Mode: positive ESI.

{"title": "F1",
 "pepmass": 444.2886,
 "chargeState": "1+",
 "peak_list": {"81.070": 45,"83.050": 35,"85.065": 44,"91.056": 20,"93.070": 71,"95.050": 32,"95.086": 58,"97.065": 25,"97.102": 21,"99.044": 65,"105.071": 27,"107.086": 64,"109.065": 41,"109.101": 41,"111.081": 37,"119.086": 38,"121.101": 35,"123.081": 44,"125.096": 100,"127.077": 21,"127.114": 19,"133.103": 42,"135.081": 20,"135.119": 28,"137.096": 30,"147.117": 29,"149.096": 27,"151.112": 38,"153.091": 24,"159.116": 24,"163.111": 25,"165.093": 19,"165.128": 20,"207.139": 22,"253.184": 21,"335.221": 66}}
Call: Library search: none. Candidate ion formulas, none certain: C22H42N3O4S+, score 0.14. By mass alone: 165.128 C11H17O+, 159.116 C12H15+, 151.112 C10H15O+, 149.096 C10H13O+, 147.117 C11H15+, 137.096 C9H13O+, 121.101 C9H13+, 119.086 C9H11+, 111.081 C7H11O+, 109.101 C8H13+, 109.065 C7H9O+, 107.086 C8H11+, 99.044 C5H7O2+, 97.102 C7H13+, 97.065 C6H9O+, 95.086 C7H11+, 95.050 C6H7O+, 93.070 C7H9+, 85.065 C5H9O+, 83.050 C5H7O+, 81.070 C6H9+. Retention time: 271 s.

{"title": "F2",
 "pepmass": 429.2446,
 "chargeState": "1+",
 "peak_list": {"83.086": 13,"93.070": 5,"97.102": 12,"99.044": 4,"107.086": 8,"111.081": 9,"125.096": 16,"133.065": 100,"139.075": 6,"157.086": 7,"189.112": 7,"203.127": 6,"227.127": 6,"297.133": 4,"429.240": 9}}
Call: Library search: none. Candidate ion formulas, none certain: C17H37N2O10+, score 0.26. By mass alone: 157.086 C8H13O3+, 111.081 C7H11O+, 107.086 C8H11+, 97.102 C7H13+, 83.086 C6H11+. Retention time: 277 s.

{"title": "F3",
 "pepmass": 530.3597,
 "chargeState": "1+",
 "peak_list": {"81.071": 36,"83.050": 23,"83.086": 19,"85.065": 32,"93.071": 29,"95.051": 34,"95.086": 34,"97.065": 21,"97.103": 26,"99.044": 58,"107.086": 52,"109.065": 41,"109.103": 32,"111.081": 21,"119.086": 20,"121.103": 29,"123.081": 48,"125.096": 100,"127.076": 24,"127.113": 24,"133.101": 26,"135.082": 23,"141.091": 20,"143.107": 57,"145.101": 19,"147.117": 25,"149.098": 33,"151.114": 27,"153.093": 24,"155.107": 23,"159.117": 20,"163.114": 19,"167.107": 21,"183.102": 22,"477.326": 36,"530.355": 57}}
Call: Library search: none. Formula: undetermined. By mass alone: 167.107 C10H15O2+, 159.117 C12H15+, 155.107 C9H15O2+, 147.117 C11H15+, 145.101 C11H13+, 143.107 C8H15O2+, 141.091 C8H13O2+, 133.101 C10H13+, 127.076 C7H11O2+, 119.086 C9H11+, 111.081 C7H11O+, 109.065 C7H9O+, 107.086 C8H11+, 99.044 C5H7O2+, 97.065 C6H9O+, 95.086 C7H11+, 85.065 C5H9O+, 83.086 C6H11+, 81.071 C6H9+. Retention time: 259 s.

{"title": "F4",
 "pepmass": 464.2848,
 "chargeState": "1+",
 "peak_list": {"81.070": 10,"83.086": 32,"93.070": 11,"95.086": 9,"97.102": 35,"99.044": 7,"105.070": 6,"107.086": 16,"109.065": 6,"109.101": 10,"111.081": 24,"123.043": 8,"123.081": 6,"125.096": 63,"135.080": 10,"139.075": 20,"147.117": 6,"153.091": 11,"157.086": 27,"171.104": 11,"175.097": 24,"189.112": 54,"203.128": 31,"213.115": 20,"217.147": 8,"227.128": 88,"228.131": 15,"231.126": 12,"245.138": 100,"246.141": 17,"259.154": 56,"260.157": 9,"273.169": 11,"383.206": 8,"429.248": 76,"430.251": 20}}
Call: Best ion formula, uncertain: C22H42NO9+. Retention time: 278 s.
Peak formulas, by exact mass: 81.070 = C6H9+ | 83.086 = C6H11+ | 93.070 = C7H9+ | 95.086 = C7H11+ | 97.102 = C7H13+ | 99.044 = C5H7O2+ | 105.070 = C8H9+ | 107.086 = C8H11+ | 109.065 = C7H9O+ | 109.101 = C8H13+ | 111.081 = C7H11O+ | 123.043 = C7H7O2+ | 139.075 = C8H11O2+ | 147.117 = C11H15+ | 153.091 = C9H13O2+ | 157.086 = C8H13O3+ | 171.104 = C12H13N+• | 175.097 = C8H15O4+ | 189.112 = C9H17O4+ | 203.128 = C10H19O4+ | 213.115 = C14H15NO+• | 227.128 = C12H19O4+ | 231.126 = C14H17NO2+• | 245.138 = C12H21O5+ | 259.154 = C13H23O5+ | 273.169 = C14H25O5+ | 383.206 = C20H31O7+ (loss of C2H11NO2) | 429.248 = C22H37O8+ (loss of H2O + NH3)

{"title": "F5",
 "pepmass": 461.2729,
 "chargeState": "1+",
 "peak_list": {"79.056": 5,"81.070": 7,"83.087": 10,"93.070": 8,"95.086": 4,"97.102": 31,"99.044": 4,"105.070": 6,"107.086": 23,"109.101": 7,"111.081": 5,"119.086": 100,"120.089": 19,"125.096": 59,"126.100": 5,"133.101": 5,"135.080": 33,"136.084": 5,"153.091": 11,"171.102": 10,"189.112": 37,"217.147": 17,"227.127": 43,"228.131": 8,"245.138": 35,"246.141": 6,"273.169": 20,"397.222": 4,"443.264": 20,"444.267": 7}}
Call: Ion C23H41O9+, likely [M+H]+ of C23H40O9; structure open. This scan alone may not settle the call. Estimated probability 0.75. Retention time: 292 s.
Peak formulas, by exact mass: 81.070 = C6H9+ | 93.070 = C7H9+ | 95.086 = C7H11+ | 97.102 = C7H13+ | 99.044 = C5H7O2+ | 105.070 = C8H9+ | 107.086 = C8H11+ | 109.101 = C8H13+ | 111.081 = C7H11O+ | 119.086 = C9H11+ | 133.101 = C10H13+ | 153.091 = C9H13O2+ | 171.102 = C9H15O3+ | 189.112 = C9H17O4+ | 227.127 = C12H19O4+ | 245.138 = C12H21O5+ | 273.169 = C14H25O5+ | 397.222 = C21H33O7+ (loss of C2H8O2) | 443.264 = C23H39O8+ (loss of H2O)

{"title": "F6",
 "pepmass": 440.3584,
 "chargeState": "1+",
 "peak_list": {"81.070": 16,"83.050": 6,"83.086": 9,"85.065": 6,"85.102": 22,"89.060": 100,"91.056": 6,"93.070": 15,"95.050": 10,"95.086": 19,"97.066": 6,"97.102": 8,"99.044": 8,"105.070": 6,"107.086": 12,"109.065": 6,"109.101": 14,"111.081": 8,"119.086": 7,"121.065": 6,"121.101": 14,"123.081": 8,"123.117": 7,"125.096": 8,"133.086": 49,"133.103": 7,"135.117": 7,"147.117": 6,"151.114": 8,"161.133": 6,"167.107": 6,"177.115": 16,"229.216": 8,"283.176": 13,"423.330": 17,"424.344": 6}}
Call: Best ion formula, uncertain: C22H50NO7+. Estimated probability 0.58. Retention time: 316 s.
Chance of each structure for C22H46O7 [M+NH4]+: CCCCCCCCCCOCCOCCOCCOCCOCCOCCO, p=0.21 | none of these, p=0.79
Peak formulas, by exact mass: 81.070 = C6H9+ | 83.050 = C5H7O+ | 83.086 = C6H11+ | 85.065 = C5H9O+ | 85.102 = C6H13+ | 89.060 = C4H9O2+ | 93.070 = C7H9+ | 95.050 = C6H7O+ | 95.086 = C7H11+ | 97.102 = C7H13+ | 99.044 = C5H7O2+ | 105.070 = C8H9+ | 107.086 = C8H11+ | 109.065 = C7H9O+ | 109.101 = C8H13+ | 111.081 = C7H11O+ | 119.086 = C9H11+ | 121.065 = C8H9O+ | 121.101 = C9H13+ | 123.117 = C9H15+ | 133.086 = C6H13O3+ | 135.117 = C10H15+ | 147.117 = C11H15+ | 161.133 = C12H17+ | 167.107 = C10H15O2+ | 177.115 = C11H15NO+• | 229.216 = C14H29O2+ | 283.176 = C12H27O7+

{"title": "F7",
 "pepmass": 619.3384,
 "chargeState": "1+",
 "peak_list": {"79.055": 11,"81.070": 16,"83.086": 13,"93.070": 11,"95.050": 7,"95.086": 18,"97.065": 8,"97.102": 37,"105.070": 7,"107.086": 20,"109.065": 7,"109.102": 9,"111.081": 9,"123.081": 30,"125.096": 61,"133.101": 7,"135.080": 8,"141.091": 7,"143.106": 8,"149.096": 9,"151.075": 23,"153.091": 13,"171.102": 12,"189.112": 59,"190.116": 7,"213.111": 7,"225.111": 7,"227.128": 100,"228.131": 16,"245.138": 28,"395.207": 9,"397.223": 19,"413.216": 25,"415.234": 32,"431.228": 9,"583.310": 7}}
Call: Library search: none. Candidate ion formulas, none certain: C34H52O8P+, score 0.26. By mass alone: 171.102 C9H15O3+, 149.096 C10H13O+, 143.106 C8H15O2+, 133.101 C10H13+, 111.081 C7H11O+, 109.102 C8H13+, 109.065 C7H9O+, 107.086 C8H11+, 105.070 C8H9+, 97.102 C7H13+, 97.065 C6H9O+, 95.086 C7H11+, 95.050 C6H7O+, 93.070 C7H9+, 83.086 C6H11+, 81.070 C6H9+, 79.055 C6H7+. Retention time: 265 s.

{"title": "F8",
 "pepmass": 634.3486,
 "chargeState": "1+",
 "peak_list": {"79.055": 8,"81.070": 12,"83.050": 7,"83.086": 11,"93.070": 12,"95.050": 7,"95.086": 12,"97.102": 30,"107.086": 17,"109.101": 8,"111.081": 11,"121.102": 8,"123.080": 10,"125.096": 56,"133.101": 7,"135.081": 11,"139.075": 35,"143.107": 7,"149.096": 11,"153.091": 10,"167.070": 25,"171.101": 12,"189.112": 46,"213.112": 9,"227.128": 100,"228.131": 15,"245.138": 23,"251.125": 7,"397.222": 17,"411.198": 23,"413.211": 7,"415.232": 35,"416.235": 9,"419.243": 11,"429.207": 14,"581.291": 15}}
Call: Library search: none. Candidate ion formulas, none certain: C36H48N3O7+, score 0.10. By mass alone: 149.096 C10H13O+, 143.107 C8H15O2+, 133.101 C10H13+, 121.102 C9H13+, 111.081 C7H11O+, 109.101 C8H13+, 107.086 C8H11+, 97.102 C7H13+, 95.086 C7H11+, 95.050 C6H7O+, 93.070 C7H9+, 83.086 C6H11+, 83.050 C5H7O+, 81.070 C6H9+, 79.055 C6H7+. Retention time: 269 s.

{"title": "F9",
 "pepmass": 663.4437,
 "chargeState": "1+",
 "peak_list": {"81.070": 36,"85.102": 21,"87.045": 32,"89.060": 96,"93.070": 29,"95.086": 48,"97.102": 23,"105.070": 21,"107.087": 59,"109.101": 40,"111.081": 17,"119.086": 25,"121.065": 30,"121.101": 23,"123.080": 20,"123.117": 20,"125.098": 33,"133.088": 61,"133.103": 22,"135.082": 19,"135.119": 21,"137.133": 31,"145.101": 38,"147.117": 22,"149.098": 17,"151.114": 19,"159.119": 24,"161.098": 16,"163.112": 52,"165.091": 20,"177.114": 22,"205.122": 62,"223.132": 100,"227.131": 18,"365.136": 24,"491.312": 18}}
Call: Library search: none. Formula: undetermined. By mass alone: 163.112 C11H15O+, 147.117 C11H15+, 145.101 C11H13+, 137.133 C10H17+, 123.117 C9H15+, 121.101 C9H13+, 121.065 C8H9O+, 119.086 C9H11+, 111.081 C7H11O+, 109.101 C8H13+, 105.070 C8H9+, 97.102 C7H13+, 95.086 C7H11+, 93.070 C7H9+, 89.060 C4H9O2+, 87.045 C4H7O2+, 85.102 C6H13+, 81.070 C6H9+. Retention time: 321 s.

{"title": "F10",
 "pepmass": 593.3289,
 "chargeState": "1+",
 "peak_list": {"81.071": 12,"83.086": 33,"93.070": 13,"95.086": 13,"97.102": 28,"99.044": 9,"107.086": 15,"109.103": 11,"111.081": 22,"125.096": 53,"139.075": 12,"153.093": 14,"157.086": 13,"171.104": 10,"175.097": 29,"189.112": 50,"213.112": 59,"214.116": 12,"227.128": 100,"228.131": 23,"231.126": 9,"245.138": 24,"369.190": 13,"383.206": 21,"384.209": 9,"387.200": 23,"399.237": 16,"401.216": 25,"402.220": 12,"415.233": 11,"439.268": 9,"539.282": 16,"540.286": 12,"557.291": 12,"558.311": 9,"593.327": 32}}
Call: Best ion formula, uncertain: C30H50NaO10+. This ion alone may not settle the call. Estimated probability 0.64. Retention time: 274 s.
Peak formulas, by exact mass: 81.071 = C6H9+ | 83.086 = C6H11+ | 93.070 = C7H9+ | 95.086 = C7H11+ | 97.102 = C7H13+ | 99.044 = C5H7O2+ | 107.086 = C8H11+ | 111.081 = C7H11O+ | 139.075 = C8H11O2+ | 157.086 = C8H13O3+ | 175.097 = C8H15O4+ | 189.112 = C9H17O4+ | 213.112 = C11H17O4+ | 227.128 = C12H19O4+ | 245.138 = C12H21O5+ | 383.206 = C20H31O7+ | 387.200 = C17H32NaO8+ | 415.233 = C21H35O8+ | 539.282 = C26H44NaO10+ (loss of C4H6) | 593.327 = C30H50NaO10+ (precursor)

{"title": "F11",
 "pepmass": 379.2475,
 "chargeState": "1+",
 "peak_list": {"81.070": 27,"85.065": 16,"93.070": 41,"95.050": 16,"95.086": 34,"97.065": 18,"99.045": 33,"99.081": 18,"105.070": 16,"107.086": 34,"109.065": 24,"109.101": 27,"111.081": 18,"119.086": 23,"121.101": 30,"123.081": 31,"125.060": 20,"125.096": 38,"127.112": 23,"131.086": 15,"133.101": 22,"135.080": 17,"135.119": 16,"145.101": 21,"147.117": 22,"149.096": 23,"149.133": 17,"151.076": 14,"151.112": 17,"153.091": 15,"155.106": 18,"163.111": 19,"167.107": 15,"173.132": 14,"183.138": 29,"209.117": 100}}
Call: Ion C22H35O5+, likely [M+H]+ of C22H34O5; structure open. Estimated probability 0.84. Retention time: 260 s.
Peak formulas, by exact mass: 81.070 = C6H9+ | 85.065 = C5H9O+ | 93.070 = C7H9+ | 95.050 = C6H7O+ | 95.086 = C7H11+ | 97.065 = C6H9O+ | 99.045 = C5H7O2+ | 99.081 = C6H11O+ | 105.070 = C8H9+ | 107.086 = C8H11+ | 109.065 = C7H9O+ | 109.101 = C8H13+ | 111.081 = C7H11O+ | 119.086 = C9H11+ | 121.101 = C9H13+ | 125.060 = C7H9O2+ | 127.112 = C8H15O+ | 131.086 = C10H11+ | 133.101 = C10H13+ | 145.101 = C11H13+ | 147.117 = C11H15+ | 149.096 = C10H13O+ | 149.133 = C11H17+ | 151.076 = C9H11O2+ | 151.112 = C10H15O+ | 153.091 = C9H13O2+ | 155.106 = C9H15O2+ | 163.111 = C11H15O+ | 167.107 = C10H15O2+ | 173.132 = C13H17+ | 183.138 = C11H19O2+ | 209.117 = C12H17O3+

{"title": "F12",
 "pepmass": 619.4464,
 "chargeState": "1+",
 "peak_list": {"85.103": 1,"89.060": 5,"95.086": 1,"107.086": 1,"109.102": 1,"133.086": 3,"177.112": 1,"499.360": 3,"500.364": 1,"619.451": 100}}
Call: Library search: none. Formula: undetermined. By mass alone: 133.086 C6H13O3+, 109.102 C8H13+, 107.086 C8H11+, 95.086 C7H11+, 89.060 C4H9O2+. Retention time: 330 s.

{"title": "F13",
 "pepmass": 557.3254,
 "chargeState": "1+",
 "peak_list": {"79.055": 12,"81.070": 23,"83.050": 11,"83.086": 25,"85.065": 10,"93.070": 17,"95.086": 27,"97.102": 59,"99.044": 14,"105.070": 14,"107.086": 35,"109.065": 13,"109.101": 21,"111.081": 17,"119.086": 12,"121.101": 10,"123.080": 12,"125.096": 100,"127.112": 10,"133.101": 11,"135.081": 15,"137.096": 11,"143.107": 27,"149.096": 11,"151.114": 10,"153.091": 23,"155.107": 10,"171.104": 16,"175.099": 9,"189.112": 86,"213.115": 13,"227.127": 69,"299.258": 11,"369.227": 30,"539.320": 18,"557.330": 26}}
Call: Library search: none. Candidate ion formulas, none certain: C36H45O5+, score 0.63; C28H49N2O7S+, score 0.09. Under C36H45O5+: assigned ions: 299.258 C18H35O3+, 227.127 C12H19O4+, 189.112 C9H17O4+, 155.107 C9H15O2+, 153.091 C9H13O2+, 149.096 C10H13O+, 143.107 C8H15O2+, 137.096 C9H13O+, 133.101 C10H13+, 127.112 C8H15O+, 121.101 C9H13+, 119.086 C9H11+, 111.081 C7H11O+, 109.101 C8H13+, 109.065 C7H9O+, 107.086 C8H11+, 105.070 C8H9+, 99.044 C5H7O2+, 97.102 C7H13+, 95.086 C7H11+, 93.070 C7H9+, 85.065 C5H9O+, 83.086 C6H11+, 83.050 C5H7O+, 81.070 C6H9+, 79.055 C6H7+. Retention time: 290 s.

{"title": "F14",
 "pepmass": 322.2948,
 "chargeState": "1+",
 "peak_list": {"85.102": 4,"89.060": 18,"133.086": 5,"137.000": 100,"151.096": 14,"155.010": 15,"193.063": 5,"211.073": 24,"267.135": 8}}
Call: Ion formula C17H40NO4+; adduct and structure open. Some main peaks are unassigned, so the spectrum may be mixed. Retention time: 312 s.

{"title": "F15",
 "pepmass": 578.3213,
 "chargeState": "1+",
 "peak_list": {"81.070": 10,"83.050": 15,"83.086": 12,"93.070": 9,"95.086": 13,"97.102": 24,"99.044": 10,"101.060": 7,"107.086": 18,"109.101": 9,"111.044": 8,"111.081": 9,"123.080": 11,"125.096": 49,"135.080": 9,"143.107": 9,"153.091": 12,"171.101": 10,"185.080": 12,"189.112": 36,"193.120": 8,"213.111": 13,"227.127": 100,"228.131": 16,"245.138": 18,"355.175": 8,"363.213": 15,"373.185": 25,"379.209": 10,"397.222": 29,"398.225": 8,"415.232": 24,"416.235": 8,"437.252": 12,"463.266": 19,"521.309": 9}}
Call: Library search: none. Formula: undetermined. By mass alone: 143.107 C8H15O2+, 111.081 C7H11O+, 111.044 C6H7O2+, 109.101 C8H13+, 107.086 C8H11+, 101.060 C5H9O2+, 99.044 C5H7O2+, 97.102 C7H13+, 95.086 C7H11+, 93.070 C7H9+, 83.086 C6H11+, 83.050 C5H7O+, 81.070 C6H9+. Retention time: 268 s.

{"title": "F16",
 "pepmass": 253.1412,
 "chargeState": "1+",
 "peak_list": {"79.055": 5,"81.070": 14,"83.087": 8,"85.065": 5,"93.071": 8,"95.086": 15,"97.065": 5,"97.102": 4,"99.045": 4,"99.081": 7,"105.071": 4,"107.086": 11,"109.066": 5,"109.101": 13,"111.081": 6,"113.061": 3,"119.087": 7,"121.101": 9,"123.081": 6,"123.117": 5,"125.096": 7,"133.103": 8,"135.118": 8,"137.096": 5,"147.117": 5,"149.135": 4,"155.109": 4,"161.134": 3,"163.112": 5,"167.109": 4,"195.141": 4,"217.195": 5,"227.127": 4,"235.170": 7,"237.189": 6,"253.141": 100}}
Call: Tentatively Diethyl suberate, CCOC(=O)CCCCCCC(=O)OCC or a related isomer (C12H22O4, [M+Na]+). Class: Fatty Acyls. This ion alone may not settle the call. Estimated probability 0.51. Retention time: 297 s.
Peak formulas, by exact mass: 79.055 = C6H7+ | 81.070 = C6H9+ | 85.065 = C5H9O+ | 95.086 = C7H11+ | 97.065 = C6H9O+ | 97.102 = C7H13+ | 99.045 = C5H7O2+ | 99.081 = C6H11O+ | 107.086 = C8H11+ | 109.101 = C8H13+ | 111.081 = C7H11O+ | 121.101 = C9H13+ | 123.117 = C9H15+ | 137.096 = C9H13O+ | 147.117 = C11H15+ | 163.112 = C11H15O+ (loss of CH7NaO3) | 253.141 = C12H22NaO4+ (precursor)

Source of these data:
Organism or sample type: Homo sapiens
Acquired on: Q Exactive
Preparation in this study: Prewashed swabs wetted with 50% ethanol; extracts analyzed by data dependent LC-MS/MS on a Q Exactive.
Material: skin and surface swab
Extract: 50% ethanol swab
Dataset: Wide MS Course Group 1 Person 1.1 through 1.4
